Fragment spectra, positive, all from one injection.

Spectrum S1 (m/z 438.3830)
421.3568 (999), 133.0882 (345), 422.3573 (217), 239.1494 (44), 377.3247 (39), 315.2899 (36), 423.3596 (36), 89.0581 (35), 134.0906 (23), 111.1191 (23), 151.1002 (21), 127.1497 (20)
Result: Tentative composition C23H52NO6+. The call may need more than this one scan. Retention time: 1656 s.

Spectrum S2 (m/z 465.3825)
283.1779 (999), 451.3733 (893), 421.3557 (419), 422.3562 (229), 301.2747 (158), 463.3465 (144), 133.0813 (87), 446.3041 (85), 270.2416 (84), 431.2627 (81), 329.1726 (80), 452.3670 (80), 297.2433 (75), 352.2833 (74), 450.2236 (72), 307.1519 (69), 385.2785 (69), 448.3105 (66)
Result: Tentative composition C25H53O7+. Retention time: 1659 s.

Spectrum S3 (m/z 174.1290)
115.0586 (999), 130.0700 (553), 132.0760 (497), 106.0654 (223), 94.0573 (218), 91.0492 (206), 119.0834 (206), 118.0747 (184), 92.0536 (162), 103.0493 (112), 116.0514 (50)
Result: Likely formula C12H15N ([M+H]+, ion C12H16N+). Some main peaks are unassigned, so the spectrum may be mixed. Retention time: 1686 s.

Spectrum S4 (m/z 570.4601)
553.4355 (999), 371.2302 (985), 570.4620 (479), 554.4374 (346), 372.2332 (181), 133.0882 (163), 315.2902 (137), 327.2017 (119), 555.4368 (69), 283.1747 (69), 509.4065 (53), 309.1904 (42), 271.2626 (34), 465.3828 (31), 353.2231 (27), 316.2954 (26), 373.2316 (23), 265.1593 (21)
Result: Likely formula C29H60O9 ([M+NH4]+, ion C29H64NO9+). Class: Organooxygen compounds. (p = 0.82). Retention time: 1694 s.
Ranked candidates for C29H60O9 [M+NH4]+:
  CCCCCCCCCCCCCOCCOCCOCCOCCOCCOCCOCCOCCO (24%)
  not listed (76%)
Peak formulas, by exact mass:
  570.4620 precursor
  553.4355 C29H61O9+
  509.4065 C27H57O8+
  371.2302 C16H35O9+
  327.2017 C14H31O8+
  309.1904 C14H29O7+
  283.1747 C12H27O7+

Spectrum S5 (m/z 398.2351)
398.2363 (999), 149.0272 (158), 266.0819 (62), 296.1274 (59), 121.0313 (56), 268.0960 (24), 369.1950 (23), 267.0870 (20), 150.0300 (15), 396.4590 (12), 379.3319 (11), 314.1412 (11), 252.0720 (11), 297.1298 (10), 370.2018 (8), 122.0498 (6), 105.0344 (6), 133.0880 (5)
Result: [M+H]+ of C24H31NO4; best candidate, uncertain: Diethylamino hydroxybenzoyl hexyl benzoate, CCCCCCOC(=O)c1ccccc1C(=O)c1ccc(N(CC)CC)cc1O. Class: Benzene and substituted derivatives. (p = 0.53). Retention time: 1695 s.
Ranked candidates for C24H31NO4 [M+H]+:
  Diethylamino hydroxybenzoyl hexyl benzoate, CCCCCCOC(=O)c1ccccc1C(=O)c1ccc(N(CC)CC)cc1O (53%)
  not listed (47%)
Peak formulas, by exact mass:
  398.2363 precursor
  370.2018 C22H28NO4+
  369.1950 C22H27NO4+•
  314.1412 C18H20NO4+
  296.1274 C18H18NO3+
  268.0960 C16H14NO3+

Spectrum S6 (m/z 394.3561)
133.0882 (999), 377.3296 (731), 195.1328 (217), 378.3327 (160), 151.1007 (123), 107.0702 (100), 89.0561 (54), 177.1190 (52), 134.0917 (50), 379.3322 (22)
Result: Low-mass fragments fit 107.0702 C4H11O3+. Retention time: 1715 s.

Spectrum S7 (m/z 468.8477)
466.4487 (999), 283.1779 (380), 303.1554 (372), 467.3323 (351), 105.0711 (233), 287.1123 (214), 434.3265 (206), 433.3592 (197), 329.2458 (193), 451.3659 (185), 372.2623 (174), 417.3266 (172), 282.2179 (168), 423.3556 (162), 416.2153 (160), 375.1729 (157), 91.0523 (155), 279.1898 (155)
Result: Low-mass fragments fit 105.0711 C8H9+. Retention time: 1770 s.

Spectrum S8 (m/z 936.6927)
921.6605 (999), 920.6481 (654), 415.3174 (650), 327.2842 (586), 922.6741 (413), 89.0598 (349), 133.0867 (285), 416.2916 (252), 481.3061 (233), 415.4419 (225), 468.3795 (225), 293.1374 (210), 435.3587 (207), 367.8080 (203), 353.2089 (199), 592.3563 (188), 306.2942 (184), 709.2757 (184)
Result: Low-mass fragments fit 133.0867 C6H13O3+, 89.0598 C4H9O2+. Retention time: 1772 s.

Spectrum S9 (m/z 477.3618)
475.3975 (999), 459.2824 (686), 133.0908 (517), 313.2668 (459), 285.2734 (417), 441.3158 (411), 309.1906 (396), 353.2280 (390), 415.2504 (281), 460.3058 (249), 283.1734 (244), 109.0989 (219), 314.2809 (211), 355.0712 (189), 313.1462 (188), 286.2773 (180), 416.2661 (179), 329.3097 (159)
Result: Tentative composition C29H49O5+. A better scan would help confirm this. Some main peaks are unassigned, so the spectrum may be mixed. Retention time: 1772 s.

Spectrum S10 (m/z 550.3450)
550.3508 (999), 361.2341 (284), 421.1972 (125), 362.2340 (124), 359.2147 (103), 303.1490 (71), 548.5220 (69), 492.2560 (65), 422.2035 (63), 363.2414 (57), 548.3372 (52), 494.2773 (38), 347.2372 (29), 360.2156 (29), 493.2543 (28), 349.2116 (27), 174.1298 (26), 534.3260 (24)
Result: Neutral losses: C4H8 to 494.2773. Retention time: 1776 s.

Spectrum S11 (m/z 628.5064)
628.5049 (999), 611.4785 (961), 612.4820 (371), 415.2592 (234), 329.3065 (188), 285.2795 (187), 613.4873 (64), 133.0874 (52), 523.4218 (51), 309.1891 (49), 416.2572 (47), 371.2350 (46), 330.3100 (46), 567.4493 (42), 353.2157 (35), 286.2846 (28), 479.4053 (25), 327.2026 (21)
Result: Tentative composition C32H70NO10+. Retention time: 1815 s.

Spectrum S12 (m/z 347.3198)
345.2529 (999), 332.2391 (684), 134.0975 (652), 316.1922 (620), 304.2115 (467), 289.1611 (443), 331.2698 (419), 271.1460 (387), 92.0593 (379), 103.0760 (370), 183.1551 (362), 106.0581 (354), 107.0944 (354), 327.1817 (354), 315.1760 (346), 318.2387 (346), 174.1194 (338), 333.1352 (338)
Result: Low-mass fragments fit 134.0975 C9H12N+, 103.0760 C5H11O2+. Retention time: 1841 s.

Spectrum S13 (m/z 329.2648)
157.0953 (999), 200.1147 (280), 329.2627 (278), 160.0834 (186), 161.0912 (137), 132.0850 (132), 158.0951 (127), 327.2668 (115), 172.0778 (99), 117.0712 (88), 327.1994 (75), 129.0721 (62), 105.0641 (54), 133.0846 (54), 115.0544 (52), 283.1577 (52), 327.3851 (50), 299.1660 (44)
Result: Low-mass fragments fit 117.0712 C9H9+, 115.0544 C9H7+. Retention time: 1865 s.

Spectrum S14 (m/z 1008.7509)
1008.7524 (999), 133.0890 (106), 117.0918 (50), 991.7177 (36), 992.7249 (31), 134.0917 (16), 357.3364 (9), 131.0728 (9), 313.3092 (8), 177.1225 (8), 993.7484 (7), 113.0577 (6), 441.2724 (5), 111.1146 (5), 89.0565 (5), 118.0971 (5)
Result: Neutral losses: NH3 to 991.7177. Low-mass fragments fit 117.0918 C6H13O2+. Retention time: 1941 s.

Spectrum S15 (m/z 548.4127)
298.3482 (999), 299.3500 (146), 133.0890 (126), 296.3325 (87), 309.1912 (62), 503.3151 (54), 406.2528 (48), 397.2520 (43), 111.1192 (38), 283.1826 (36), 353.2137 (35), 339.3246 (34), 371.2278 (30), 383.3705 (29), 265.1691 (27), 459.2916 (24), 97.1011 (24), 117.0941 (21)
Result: Candidate ion formulas, none certain: C36H54NO3+ (58% of fragment height). Retention time: 1944 s.

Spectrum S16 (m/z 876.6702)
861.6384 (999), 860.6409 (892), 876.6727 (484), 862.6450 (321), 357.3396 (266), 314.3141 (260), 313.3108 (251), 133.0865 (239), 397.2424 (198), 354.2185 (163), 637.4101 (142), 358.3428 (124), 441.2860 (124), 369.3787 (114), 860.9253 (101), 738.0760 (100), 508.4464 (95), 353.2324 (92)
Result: Tentative composition C44H94NO15+. The call may need more than this one scan. Retention time: 1952 s.

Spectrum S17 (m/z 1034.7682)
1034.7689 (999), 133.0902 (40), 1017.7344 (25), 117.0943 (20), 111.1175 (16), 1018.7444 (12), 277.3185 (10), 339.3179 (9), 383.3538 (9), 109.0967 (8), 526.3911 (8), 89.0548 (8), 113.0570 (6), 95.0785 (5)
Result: Neutral losses: NH3 to 1017.7344. Low-mass fragments fit 111.1175 C8H15+. Retention time: 1953 s.

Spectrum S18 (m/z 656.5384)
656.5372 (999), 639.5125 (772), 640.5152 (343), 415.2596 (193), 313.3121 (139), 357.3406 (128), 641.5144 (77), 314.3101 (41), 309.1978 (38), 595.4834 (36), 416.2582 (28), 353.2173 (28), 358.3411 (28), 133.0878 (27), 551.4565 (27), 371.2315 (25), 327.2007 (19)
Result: Tentative composition C34H74NO10+. Retention time: 1972 s.

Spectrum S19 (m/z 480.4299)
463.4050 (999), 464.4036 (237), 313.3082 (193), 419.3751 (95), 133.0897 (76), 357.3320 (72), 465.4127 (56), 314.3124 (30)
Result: Candidate ion formulas, none certain: C30H55N3Na+ (38% of fragment height). If right, neutral C30H55N3, [M+Na]+. Retention time: 1991 s.

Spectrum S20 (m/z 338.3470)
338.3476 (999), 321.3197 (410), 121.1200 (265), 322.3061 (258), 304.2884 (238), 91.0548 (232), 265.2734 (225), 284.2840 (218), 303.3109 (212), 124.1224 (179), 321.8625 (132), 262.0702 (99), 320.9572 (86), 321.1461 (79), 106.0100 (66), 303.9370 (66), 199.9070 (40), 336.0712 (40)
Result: Neutral losses: NH3 to 321.3197. Low-mass fragments fit 91.0548 C7H7+. Retention time: 2053 s.

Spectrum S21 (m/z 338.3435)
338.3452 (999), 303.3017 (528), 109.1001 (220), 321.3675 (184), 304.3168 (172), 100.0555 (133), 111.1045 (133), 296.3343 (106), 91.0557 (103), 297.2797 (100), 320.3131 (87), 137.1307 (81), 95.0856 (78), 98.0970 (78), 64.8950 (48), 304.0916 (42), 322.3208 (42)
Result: Low-mass fragments fit 98.0970 C6H12N+, 95.0856 C7H11+. Retention time: 2054 s.

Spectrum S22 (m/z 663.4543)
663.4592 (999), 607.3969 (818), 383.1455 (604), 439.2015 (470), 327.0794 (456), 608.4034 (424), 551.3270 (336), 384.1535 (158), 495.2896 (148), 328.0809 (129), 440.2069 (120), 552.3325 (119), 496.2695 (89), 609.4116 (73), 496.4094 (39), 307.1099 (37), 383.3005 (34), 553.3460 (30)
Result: Tentative composition C42H64O4P+. Another ion of the same compound would help confirm this. Retention time: 2058 s.

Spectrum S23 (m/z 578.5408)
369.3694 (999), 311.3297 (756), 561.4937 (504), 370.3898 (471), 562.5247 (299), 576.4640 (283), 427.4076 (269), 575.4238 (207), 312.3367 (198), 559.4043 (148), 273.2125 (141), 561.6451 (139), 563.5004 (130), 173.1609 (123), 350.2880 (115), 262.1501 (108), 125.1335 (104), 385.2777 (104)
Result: Low-mass fragments fit 125.1335 C9H17+. Retention time: 2077 s.

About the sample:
Instrument: micrOTOF-Q II
Study design: Marine bacterial isolates were grown in A1 liquid medium and extracted with ethyl acetate for molecular networking. The runs cover different isolates plus a medium control.
Preparation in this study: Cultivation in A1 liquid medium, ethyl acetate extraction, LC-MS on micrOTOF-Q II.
Material: culture extract
Run type: medium control
Extract: ethyl acetate
Medium: A1 liquid medium
Project: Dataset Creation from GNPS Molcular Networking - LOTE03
